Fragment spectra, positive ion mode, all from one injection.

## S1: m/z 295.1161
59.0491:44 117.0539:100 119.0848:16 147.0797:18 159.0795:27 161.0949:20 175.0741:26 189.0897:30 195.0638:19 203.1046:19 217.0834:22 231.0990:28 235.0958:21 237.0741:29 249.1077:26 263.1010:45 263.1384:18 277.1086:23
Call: Precursor loses C2H4O2 to 235.0958, CH2O2 + H2O to 231.0990, C6H8O6 to 119.0848. By mass alone: 119.0848 C9H11+, 117.0539 C5H9O3+, 59.0491 C3H7O+. Retention 5.1 min.

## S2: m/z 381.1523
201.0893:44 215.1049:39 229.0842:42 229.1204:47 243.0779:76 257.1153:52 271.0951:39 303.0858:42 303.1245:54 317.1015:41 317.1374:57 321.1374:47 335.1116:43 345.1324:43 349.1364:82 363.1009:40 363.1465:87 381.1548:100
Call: Likely formula C19H24O8 ([M+H]+, ion C19H25O8+). Retention 5.1 min.
Peak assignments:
- 381.1548: C19H25O8+ precursor
- 345.1324: C19H21O6+ (2 H2O lost)
- 335.1116: C17H19O7+ (C2H6O lost)
- 317.1374: C18H21O5+ (CH2O2 + H2O lost)
- 317.1015: C17H17O6+ (C2H8O2 lost)
- 303.0858: C16H15O6+ (C3H10O2 lost)
- 271.0951: C16H15O4+
- 257.1153: C16H17O3+
- 229.1204: C15H17O2+
- 229.0842: C14H13O3+
- 215.1049: C14H15O2+
- 201.0893: C13H13O2+

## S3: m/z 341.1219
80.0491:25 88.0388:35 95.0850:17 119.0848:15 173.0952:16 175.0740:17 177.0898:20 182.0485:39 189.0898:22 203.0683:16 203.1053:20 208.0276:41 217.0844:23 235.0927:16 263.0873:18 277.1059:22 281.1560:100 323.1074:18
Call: Likely formula C16H20O8 ([M+H]+, ion C16H21O8+). Retention 5.2 min.

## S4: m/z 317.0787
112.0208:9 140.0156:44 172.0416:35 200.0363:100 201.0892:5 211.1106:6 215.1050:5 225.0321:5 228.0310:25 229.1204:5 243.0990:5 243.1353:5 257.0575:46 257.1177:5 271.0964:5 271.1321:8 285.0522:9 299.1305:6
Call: Likely formula C12H16N2O6S ([M+H]+, ion C12H17N2O6S+). Likely class: Carboxylic acids and derivatives. Retention 5.2 min.
Peak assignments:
- 285.0522: C11H13N2O5S+ (CH4O lost)
- 257.0575: C10H13N2O4S+ (C2H4O2 lost)
- 228.0310: C9H10NO4S+ (C3H7NO2 lost)
- 225.0321: C9H9N2O3S+ (C3H8O3 lost)
- 200.0363: C8H10NO3S+
- 172.0416: C7H10NO2S+
- 140.0156: C6H6NOS+
- 112.0208: C5H6NS+

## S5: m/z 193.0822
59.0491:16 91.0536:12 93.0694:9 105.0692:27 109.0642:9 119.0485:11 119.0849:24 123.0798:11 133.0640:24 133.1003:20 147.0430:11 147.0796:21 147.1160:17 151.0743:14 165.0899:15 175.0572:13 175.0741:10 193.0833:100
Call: Likely formula C9H14O3 ([M+Na]+, ion C9H14NaO3+). Retention 5.2 min.
Peak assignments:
- 193.0833: C9H14NaO3+ precursor
- 151.0743: C9H11O2+ (H3NaO lost)
- 133.0640: C9H9O+ (H5NaO2 lost)
- 123.0798: C8H11O+ (CH3NaO2 lost)
- 119.0849: C9H11+ (H3NaO3 lost)
- 119.0485: C8H7O+ (CH7NaO2 lost)
- 109.0642: C7H9O+ (C2H5NaO2 lost)
- 105.0692: C8H9+ (CH5NaO3 lost)
- 93.0694: C7H9+
- 91.0536: C7H7+
- 59.0491: C3H7O+

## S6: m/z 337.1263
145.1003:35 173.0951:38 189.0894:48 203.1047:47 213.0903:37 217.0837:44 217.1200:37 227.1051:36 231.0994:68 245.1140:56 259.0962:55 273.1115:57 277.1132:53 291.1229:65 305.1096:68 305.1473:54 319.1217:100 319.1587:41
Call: Precursor loses CH2O2 + H2O to 273.1115. By mass alone: 145.1003 C11H13+. Retention 5.2 min.

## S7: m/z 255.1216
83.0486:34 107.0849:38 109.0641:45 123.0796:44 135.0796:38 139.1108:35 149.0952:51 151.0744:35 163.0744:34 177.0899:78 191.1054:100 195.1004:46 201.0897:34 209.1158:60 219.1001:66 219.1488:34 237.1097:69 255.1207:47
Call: Likely formula C13H18O5 ([M+H]+, ion C13H19O5+). Retention 5.2 min.
Peak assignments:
- 255.1207: C13H19O5+ precursor
- 219.1001: C13H15O3+ (2 H2O lost)
- 209.1158: C12H17O3+ (CH2O2 lost)
- 201.0897: C13H13O2+ (3 H2O lost)
- 195.1004: C11H15O3+ (C2H4O2 lost)
- 191.1054: C12H15O2+ (CH2O2 + H2O lost)
- 177.0899: C11H13O2+ (C2H6O3 lost)
- 163.0744: C10H11O2+ (C3H8O3 lost)
- 151.0744: C9H11O2+
- 149.0952: C10H13O+
- 139.1108: C9H15O+
- 135.0796: C9H11O+
- 123.0796: C8H11O+
- 109.0641: C7H9O+
- 107.0849: C8H11+
- 83.0486: C5H7O+

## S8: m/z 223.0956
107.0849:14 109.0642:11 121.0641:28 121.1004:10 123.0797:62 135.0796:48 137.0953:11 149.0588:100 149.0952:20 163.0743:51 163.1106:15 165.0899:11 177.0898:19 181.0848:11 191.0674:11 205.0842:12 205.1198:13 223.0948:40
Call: Likely formula C10H16O4 ([M+Na]+, ion C10H16NaO4+). Retention 5.2 min.
Peak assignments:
- 223.0948: C10H16NaO4+ precursor
- 205.0842: C10H14NaO3+ (H2O lost)
- 191.0674: C9H12NaO3+ (CH4O lost)
- 181.0848: C10H13O3+ (H3NaO lost)
- 165.0899: C10H13O2+ (H3NaO2 lost)
- 163.0743: C10H11O2+ (H5NaO2 lost)
- 149.0952: C10H13O+ (H3NaO3 lost)
- 149.0588: C9H9O2+ (CH7NaO2 lost)
- 137.0953: C9H13O+ (CH3NaO3 lost)
- 135.0796: C9H11O+ (CH5NaO3 lost)
- 123.0797: C8H11O+
- 121.1004: C9H13+
- 121.0641: C8H9O+
- 109.0642: C7H9O+
- 107.0849: C8H11+
Structure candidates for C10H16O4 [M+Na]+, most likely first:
- Camphoric acid, CC1(C(=O)O)CCC(C(=O)O)C1(C)C 10%
- other 90%

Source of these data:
Source given for the study: environmental samples
This injection: material: algae extract 5% in marine DOM; method: laboratory 16; extract: PPL solid-phase extraction
Data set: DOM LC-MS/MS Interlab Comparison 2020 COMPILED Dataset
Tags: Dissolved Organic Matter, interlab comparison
